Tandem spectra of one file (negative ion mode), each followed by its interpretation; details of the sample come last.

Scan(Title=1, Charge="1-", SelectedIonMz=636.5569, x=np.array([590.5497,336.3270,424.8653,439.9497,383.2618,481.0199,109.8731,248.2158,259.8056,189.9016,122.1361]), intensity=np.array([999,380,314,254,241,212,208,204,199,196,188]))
The ion is C39H74NO5-. Some main peaks are unassigned, so the spectrum may be mixed. RT = 1275 s Energy setting: 30.

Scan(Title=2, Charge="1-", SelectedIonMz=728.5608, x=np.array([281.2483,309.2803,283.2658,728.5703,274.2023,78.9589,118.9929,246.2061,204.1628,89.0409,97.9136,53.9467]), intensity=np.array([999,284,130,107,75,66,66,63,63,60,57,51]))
C41H79NO7P-; most likely C41H80NO7P as [M-H]-. No structure assigned. Likely class: Glycerophospholipids. RT = 1275 s Energy setting: 30.
Peak assignments: 78.9589 O3P-; 274.2023 C14H28NO4-; 281.2483 C18H33O2-; 309.2803 C20H37O2-

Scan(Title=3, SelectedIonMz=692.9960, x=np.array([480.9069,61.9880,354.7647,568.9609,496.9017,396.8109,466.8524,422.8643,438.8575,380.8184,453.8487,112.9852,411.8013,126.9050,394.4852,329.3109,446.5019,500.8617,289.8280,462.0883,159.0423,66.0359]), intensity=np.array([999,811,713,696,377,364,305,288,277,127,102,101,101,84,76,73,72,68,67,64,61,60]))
Likely inorganic or metal-containing ion. RT = 1276 s Energy setting: 30.

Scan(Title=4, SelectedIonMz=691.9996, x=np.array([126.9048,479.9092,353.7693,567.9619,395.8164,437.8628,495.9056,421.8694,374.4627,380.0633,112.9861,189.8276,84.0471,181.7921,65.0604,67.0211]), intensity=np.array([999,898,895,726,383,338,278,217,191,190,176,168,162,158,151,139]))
Likely inorganic or metal-containing ion. RT = 1276 s Energy setting: 30.

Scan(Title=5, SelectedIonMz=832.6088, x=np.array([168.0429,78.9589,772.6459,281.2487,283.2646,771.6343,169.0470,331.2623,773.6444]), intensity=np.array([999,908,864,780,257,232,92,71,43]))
Tentatively the lipid PC 36:1 (C44H86NO8P, [M+HCOO]-). The spectrum may be mixed. RT = 1277 s Energy setting: 30.
Peak assignments: 78.9589 O3P-; 168.0429 C4H11NO4P-; 281.2487 C18H33O2-; 283.2646 C18H35O2-

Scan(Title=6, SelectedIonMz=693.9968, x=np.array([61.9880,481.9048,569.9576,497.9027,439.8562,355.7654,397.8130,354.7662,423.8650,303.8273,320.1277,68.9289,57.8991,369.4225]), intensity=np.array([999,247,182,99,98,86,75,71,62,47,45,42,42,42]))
Likely inorganic or metal-containing ion. RT = 1278 s Energy setting: 30.

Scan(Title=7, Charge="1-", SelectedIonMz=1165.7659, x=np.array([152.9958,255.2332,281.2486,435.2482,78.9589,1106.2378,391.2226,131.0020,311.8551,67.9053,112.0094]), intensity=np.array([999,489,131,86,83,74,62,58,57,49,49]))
C61H115O16P2-; most likely C61H116O16P2 as [M-H]-. No structure assigned. Likely class: Glycerophospholipids. RT = 1279 s Energy setting: 30.
Possible structures for C61H116O16P2 [M-H]- (probability): 8% CCCCCCCCC=CCCCCCCCC(=O)OCC(O)COP(=O)(O)OCC(O)COP(=O)(O)OCC(COC(=O)CCCCCCCCCCCCCCC)OC(=O)CCCCCCCC=CCCCCCCCC; 5% CCCCCCCCC=CCCCCCCCC(=O)OCC(O)COP(=O)(O)OCC(O)COP(=O)(O)OCC(COC(=O)CCCCCCCC=CCCCCCCCC)OC(=O)CCCCCCCCCCCCCCC; 87% not listed
Peak assignments: 78.9589 O3P-; 152.9958 C3H6O5P-; 255.2332 C16H31O2-; 281.2486 C18H33O2-

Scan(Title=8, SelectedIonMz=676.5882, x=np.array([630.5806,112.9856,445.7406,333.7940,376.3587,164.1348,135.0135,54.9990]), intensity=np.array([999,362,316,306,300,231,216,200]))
Tentative composition C42H78NO5-. RT = 1279 s Energy setting: 30.

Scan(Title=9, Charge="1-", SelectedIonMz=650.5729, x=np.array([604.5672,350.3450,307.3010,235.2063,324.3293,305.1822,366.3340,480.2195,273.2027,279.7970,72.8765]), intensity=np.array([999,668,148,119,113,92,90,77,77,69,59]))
The ion is C40H76NO5-. A better scan would help confirm this. RT = 1280 s Energy setting: 30.
Peak assignments: 235.2063 C16H27O-; 307.3010 C21H39O-; 604.5672 C39H74NO3- loss of CH2O2

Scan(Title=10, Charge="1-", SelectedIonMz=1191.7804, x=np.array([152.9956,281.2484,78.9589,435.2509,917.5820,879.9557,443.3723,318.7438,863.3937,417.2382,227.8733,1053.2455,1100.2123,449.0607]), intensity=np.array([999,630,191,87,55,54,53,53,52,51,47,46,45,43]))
Tentative composition C63H117O16P2-. A better scan would help confirm this. RT = 1281 s Energy setting: 30.
Possible structures for C63H118O16P2 [M-H]- (probability): 10% CCCCCCCCC=CCCCCCCCC(=O)OCC(O)COP(=O)(O)OCC(O)COP(=O)(O)OCC(COC(=O)CCCCCCCC=CCCCCCCCC)OC(=O)CCCCCCCC=CCCCCCCCC; 90% not listed
Peak assignments: 78.9589 O3P-; 152.9956 C3H6O5P-; 281.2484 C18H33O2-; 435.2509 C21H40O7P-

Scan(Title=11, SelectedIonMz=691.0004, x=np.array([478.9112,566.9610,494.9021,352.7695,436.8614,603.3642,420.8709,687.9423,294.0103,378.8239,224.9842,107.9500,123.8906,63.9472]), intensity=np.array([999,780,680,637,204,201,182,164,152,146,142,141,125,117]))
Likely inorganic or metal-containing ion. RT = 1283 s Energy setting: 30.

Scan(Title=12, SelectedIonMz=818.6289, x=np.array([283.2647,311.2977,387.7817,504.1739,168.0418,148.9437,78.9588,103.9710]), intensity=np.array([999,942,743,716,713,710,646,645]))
Tentative composition C45H89NO9P-. A better scan would help confirm this. RT = 1285 s Energy setting: 30.

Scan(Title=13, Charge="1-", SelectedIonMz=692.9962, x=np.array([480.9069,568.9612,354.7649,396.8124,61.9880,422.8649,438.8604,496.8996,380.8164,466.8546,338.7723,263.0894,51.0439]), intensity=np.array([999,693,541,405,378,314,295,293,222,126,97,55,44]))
Likely inorganic or metal-containing ion. RT = 1286 s Energy setting: 30.

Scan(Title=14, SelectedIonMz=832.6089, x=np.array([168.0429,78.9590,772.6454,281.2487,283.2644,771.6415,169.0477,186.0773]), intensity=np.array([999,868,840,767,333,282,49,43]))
Tentative composition C45H87NO10P-. The spectrum may be mixed. RT = 1288 s Energy setting: 30.
Peak assignments: 78.9590 O3P-; 168.0429 C4H11NO4P-; 186.0773 C8H12NO4-; 281.2487 C18H33O2-; 283.2644 C18H35O2-

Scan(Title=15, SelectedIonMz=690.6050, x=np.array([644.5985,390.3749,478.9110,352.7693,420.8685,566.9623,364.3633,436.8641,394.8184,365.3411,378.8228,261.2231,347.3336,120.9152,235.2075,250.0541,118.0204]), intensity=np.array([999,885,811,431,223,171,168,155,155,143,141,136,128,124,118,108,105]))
The ion is C43H80NO5-. Some main peaks are unassigned, so the spectrum may be mixed. The spectrum may be mixed. RT = 1289 s Energy setting: 30.

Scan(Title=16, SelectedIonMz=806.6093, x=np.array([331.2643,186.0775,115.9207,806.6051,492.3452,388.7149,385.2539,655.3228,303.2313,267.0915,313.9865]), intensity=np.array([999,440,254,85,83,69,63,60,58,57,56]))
C47H85NO7P-; most likely C47H86NO7P as [M-H]-. No structure assigned. A better scan would help confirm this. RT = 1291 s Energy setting: 30.
Peak assignments: 186.0775 C8H12NO4-; 331.2643 C22H35O2-; 385.2539 C28H33O-; 492.3452 C25H51NO6P-; 806.6051 C47H85NO7P- precursor

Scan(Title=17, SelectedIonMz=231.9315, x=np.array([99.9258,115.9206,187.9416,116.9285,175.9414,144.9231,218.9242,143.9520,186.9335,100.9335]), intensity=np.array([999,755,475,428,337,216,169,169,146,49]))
Likely inorganic or metal-containing ion. RT = 1292 s Energy setting: 30.

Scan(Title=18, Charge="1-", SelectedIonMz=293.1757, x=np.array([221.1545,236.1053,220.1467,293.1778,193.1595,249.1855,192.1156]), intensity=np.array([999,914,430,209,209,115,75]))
Likely CC(C)(C)C1=CC(O)(CCC(=O)O)C=C(C(C)(C)C)C1=O or a close isomer (C17H26O4, [M-H]-). Likely class: Prenol lipids. RT = 1293 s Energy setting: 30.
Possible structures for C17H26O4 [M-H]- (probability): 46% CC(C)(C)C1=CC(O)(CCC(=O)O)C=C(C(C)(C)C)C1=O; 54% not listed
Peak assignments: 193.1595 C13H21O-; 220.1467 C14H20O2-•; 221.1545 C14H21O2- loss of C3H4O2; 236.1053 C13H16O4-•; 249.1855 C16H25O2- loss of CO2; 293.1778 C17H25O4- precursor

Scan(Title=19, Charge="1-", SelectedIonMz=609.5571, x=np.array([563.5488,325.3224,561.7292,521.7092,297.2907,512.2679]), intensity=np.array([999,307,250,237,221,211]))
The ion is C37H73N2O4-. A better scan would help confirm this. RT = 1295 s Energy setting: 30.

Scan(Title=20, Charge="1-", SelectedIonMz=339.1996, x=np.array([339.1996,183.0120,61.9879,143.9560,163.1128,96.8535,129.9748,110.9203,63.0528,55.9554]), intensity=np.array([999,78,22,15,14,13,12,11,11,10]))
Formula candidates: C19H31O3S-, score 0.25. RT = 1295 s Energy setting: 30.

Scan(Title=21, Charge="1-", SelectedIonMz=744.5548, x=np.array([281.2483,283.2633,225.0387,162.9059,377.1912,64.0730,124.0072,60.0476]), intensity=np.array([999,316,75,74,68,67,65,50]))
Likely the lipid PE 36:1 (C41H80NO8P, [M-H]-). RT = 1297 s Energy setting: 30.
Peak assignments: 281.2483 C18H33O2-; 283.2633 C18H35O2-

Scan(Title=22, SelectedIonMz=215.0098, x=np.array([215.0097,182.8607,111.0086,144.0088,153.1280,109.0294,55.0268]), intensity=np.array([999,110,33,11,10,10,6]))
Likely inorganic or metal-containing ion. A better scan would help confirm this. RT = 1300 s Energy setting: 30.

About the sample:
MS platform: Thermo Q Exactive Orbitrap
Method: negative mode
Run type: pooled QC
This injection: treatment: Control Diet; genotype: CHCHD10 S55L Het; material: Heart
Title: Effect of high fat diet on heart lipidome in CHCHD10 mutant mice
